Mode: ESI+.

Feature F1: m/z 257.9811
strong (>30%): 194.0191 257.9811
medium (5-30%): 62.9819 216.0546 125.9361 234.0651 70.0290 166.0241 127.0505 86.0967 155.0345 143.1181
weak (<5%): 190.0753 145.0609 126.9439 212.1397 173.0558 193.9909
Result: No confident match or formula. Collision energy 20.

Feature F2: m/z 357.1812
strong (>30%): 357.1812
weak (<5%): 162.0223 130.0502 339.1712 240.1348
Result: C20H25N2O4+; most likely C20H24N2O4 as [M+H]+. No structure assigned. Collision energy 20.
Peaks: 130.0502 C5H8NO3+ | 339.1712 C20H23N2O3+ (H2O lost) | 357.1812 precursor

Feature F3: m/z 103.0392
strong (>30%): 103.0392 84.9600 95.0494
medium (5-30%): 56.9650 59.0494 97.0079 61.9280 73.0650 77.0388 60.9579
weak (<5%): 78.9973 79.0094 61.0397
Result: Ion formula C4H7O3+; adduct and structure open. This scan alone may not settle the call. Collision energy 20.

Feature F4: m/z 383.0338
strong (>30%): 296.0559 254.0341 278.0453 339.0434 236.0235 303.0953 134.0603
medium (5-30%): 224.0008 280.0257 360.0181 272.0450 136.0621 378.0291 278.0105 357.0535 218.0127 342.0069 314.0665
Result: Neutral losses: CO2 to 339.0434. By mass alone: 136.0621 C5H6N5+. Collision energy 25.

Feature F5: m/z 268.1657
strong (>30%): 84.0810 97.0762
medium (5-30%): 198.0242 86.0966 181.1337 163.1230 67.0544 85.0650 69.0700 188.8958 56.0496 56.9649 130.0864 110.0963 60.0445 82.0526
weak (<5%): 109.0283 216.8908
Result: Tentative composition C13H22N3O3+. Class: Carboxylic acids and derivatives. Collision energy 50.
Peaks: 56.0496 C3H6N+ | 60.0445 C2H6NO+ | 67.0544 C5H7+ | 69.0700 C5H9+ | 84.0810 C5H10N+ | 85.0650 C5H9O+ | 86.0966 C5H12N+ | 97.0762 C5H9N2+ | 109.0283 C6H5O2+ | 110.0963 C7H12N+ | 130.0864 C6H12NO2+ | 163.1230 C10H15N2+ | 181.1337 C10H17N2O+ (C3H5NO2 lost)

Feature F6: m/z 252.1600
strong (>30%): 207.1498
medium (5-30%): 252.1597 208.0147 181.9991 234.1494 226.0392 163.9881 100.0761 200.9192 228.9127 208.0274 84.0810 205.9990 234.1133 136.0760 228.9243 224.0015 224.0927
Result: Neutral losses: H2O to 234.1494. By mass alone: 136.0760 C8H10NO+, 100.0761 C5H10NO+, 84.0810 C5H10N+. Collision energy 25.

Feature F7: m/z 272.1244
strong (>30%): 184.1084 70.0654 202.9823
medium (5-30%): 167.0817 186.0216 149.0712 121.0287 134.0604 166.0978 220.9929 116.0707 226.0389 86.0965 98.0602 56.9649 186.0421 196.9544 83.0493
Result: Tentative composition C11H18N3O5+. Collision energy 40.
Peaks: 70.0654 C4H8N+ | 83.0493 C5H7O+ | 86.0965 C5H12N+ | 98.0602 C5H8NO+ | 116.0707 C5H10NO2+ | 121.0287 C7H5O2+ | 134.0604 C8H8NO+ | 149.0712 C8H9N2O+ | 166.0978 C8H12N3O+ | 167.0817 C8H11N2O2+ | 184.1084 C8H14N3O2+ (C3H4O3 lost)

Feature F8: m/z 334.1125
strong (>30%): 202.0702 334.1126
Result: C12H17N5NaO5+; most likely C12H17N5O5 as [M+Na]+. No structure assigned. Another ion of the same compound would help confirm this. Collision energy 20.
Peaks: 202.0702 C7H9N5NaO+ | 334.1126 precursor

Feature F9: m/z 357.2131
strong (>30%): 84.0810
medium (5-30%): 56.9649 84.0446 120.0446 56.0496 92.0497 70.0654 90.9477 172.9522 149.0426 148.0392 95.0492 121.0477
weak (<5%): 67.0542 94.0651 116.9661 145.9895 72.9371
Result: By mass alone: 148.0392 C8H6NO2+, 95.0492 C6H7O+, 92.0497 C6H6N+, 84.0810 C5H10N+, 84.0446 C4H6NO+, 70.0654 C4H8N+, 56.0496 C3H6N+. Often a marker: 84.0810 (lysine or pipecolate immonium), 84.0446 (glutamate or glutamine fragment); isomers are possible. Collision energy 80.

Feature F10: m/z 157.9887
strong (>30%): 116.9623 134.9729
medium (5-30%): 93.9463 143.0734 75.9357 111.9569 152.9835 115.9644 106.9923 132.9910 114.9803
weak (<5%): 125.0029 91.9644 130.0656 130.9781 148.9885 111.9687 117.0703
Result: Likely inorganic or metal-containing ion. Collision energy 20.

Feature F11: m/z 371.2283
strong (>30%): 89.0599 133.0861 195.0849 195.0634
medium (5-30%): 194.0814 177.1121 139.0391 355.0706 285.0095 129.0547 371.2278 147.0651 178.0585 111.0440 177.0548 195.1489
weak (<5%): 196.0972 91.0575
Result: Tentative composition C16H35O9+. Collision energy 20.
Peaks: 89.0599 C4H9O2+ | 111.0440 C6H7O2+ | 129.0547 C6H9O3+ | 133.0861 C6H13O3+ | 139.0391 C7H7O3+ | 147.0651 C6H11O4+ | 177.0548 C10H9O3+ | 177.1121 C8H17O4+ | 371.2278 precursor

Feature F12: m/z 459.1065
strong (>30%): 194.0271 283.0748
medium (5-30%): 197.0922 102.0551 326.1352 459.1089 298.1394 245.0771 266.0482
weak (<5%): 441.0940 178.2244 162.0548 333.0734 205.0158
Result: Neutral losses: C6H8O6 to 283.0748. By mass alone: 102.0551 C4H8NO2+. Collision energy 20.

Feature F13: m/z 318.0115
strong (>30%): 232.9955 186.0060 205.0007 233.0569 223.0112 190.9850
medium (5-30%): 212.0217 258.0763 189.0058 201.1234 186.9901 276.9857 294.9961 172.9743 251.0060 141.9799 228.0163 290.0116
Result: Neutral losses: C6H8O6 to 141.9799. Collision energy 20.

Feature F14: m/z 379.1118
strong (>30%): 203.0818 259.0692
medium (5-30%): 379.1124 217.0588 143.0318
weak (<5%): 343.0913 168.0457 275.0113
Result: C15H20N2NaO8+; most likely C15H20N2O8 as [M+Na]+. No structure assigned. Class: Carboxylic acids and derivatives. Another ion of the same compound would help confirm this. Collision energy 25.
Peaks: 143.0318 C4H8NaO4+ | 203.0818 C11H11N2O2+ | 217.0588 C9H10N2NaO3+ | 259.0692 C11H12N2NaO4+ | 379.1124 precursor

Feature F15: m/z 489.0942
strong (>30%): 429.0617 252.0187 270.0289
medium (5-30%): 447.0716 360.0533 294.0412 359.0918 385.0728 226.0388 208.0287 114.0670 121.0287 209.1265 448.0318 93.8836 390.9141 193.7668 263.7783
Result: Ranked ion formulas (unconfirmed): C20H22N2NaO9S+ 0.08. Collision energy 25.

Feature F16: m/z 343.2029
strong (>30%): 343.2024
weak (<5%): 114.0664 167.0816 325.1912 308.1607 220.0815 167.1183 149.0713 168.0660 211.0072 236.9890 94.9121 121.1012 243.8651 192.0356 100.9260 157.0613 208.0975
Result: By mass alone: 168.0660 C8H10NO3+, 167.1183 C9H15N2O+, 167.0816 C8H11N2O2+, 157.0613 C6H9N2O3+, 121.1012 C9H13+, 114.0664 C4H8N3O+. Collision energy 25.

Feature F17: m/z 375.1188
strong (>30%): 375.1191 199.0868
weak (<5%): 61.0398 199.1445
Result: Ranked ion formulas (unconfirmed): C18H19N2O7+ 0.71. The first would be C18H18N2O7 as [M+H]+. Neutral losses: C6H8O6 to 199.0868. Collision energy 20.

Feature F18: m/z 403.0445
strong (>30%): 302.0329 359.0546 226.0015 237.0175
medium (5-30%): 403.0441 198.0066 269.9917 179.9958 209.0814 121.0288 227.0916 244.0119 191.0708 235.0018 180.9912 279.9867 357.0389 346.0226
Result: Ranked ion formulas (unconfirmed): C14H15N2O10S+ 0.88. The first would be C14H14N2O10S as [M+H]+. Assuming C14H15N2O10S+: fragment formulas: 359.0546 C13H15N2O8S+, 357.0389 C13H13N2O8S+, 346.0226 C12H12NO9S+, 302.0329 C11H12NO7S+, 269.9917 C6H8NO9S+, 237.0175 C6H9N2O6S+, 235.0018 C6H7N2O6S+, 227.0916 C11H15O5+, 226.0015 C5H8NO7S+, 209.0814 C11H13O4+, 198.0066 C4H8NO6S+, 191.0708 C11H11O3+, 180.9912 C3H5N2O5S+, 179.9958 C4H6NO5S+, 121.0288 C7H5O2+. Neutral losses: CO2 to 359.0546. Collision energy 25.

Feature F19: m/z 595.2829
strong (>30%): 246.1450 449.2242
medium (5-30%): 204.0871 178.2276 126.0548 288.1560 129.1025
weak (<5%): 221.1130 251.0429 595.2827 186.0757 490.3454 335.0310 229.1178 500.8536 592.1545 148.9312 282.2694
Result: Neutral losses: C6H10O4 to 449.2242. By mass alone: 129.1025 C6H13N2O+, 126.0548 C6H8NO2+. Collision energy 20.

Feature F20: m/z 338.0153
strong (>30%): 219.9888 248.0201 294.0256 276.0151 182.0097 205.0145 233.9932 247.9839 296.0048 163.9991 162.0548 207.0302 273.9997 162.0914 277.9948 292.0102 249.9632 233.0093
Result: Ranked ion formulas (unconfirmed): C14H12NO5S2+ 0.56. The first would be C14H11NO5S2 as [M+H]+. Assuming C14H12NO5S2+: main product ions: 296.0048 C12H10NO4S2+, 294.0256 C13H12NO3S2+, 292.0102 C13H10NO3S2+, 277.9948 C12H8NO3S2+, 276.0151 C13H10NO2S2+, 273.9997 C13H8NO2S2+, 248.0201 C12H10NOS2+, 247.9839 C11H6NO2S2+, 233.0093 C12H9OS2+, 219.9888 C10H6NOS2+, 207.0302 C11H11S2+, 205.0145 C11H9S2+, 182.0097 C8H8NS2+, 162.0548 C9H8NO2+. Neutral losses: C2H2O to 296.0048, CO2 to 294.0256, C2H4O2 to 277.9948, CH2O2 + H2O to 273.9997. Collision energy 20.

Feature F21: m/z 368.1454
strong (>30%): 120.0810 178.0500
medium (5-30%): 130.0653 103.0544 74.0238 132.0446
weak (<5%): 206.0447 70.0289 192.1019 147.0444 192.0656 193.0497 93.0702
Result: Tentative composition C16H22N3O7+. Collision energy 60.
Structure candidates for C16H21N3O7 [M+H]+, most likely first: Phe-Ser-Asp, NC(Cc1ccccc1)C(=O)NC(CO)C(=O)NC(CC(=O)O)C(=O)O 0.14 | other 0.86
Peaks: 74.0238 C2H4NO2+ | 103.0544 C8H7+ | 120.0810 C8H10N+ | 130.0653 C9H8N+ | 132.0446 C8H6NO+ | 178.0500 C9H8NO3+

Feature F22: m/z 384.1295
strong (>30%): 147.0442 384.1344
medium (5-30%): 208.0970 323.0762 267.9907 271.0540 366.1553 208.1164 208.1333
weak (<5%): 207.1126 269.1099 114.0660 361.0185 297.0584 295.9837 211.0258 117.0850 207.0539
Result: Tentative composition C17H22NO9+. This scan alone may not settle the call. Collision energy 20.
Peaks: 147.0442 C9H7O2+ | 208.0970 C11H14NO3+ | 208.1333 C12H18NO2+ | 323.0762 C15H15O8+ (C2H7NO lost)

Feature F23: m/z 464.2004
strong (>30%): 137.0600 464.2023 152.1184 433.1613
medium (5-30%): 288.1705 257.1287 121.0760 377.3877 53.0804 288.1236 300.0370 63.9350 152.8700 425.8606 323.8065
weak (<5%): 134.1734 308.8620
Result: By mass alone: 152.1184 C8H14N3+, 137.0600 C8H9O2+, 121.0760 C7H9N2+. Collision energy 20.

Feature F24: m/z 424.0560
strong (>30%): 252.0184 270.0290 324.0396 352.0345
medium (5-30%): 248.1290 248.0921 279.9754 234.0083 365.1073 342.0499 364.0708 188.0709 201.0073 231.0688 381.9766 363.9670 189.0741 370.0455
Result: Ranked ion formulas (unconfirmed): C16H20Cl2NO8+ 0.19. Collision energy 25.

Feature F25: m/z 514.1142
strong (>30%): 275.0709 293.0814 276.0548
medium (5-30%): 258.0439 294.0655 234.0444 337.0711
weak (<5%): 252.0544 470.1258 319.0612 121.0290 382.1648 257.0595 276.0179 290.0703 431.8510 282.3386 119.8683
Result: Ranked ion formulas (unconfirmed): C23H25NNaO9S+ 0.13. Collision energy 30.

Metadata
Organism listed for the study: Homo sapiens
Study: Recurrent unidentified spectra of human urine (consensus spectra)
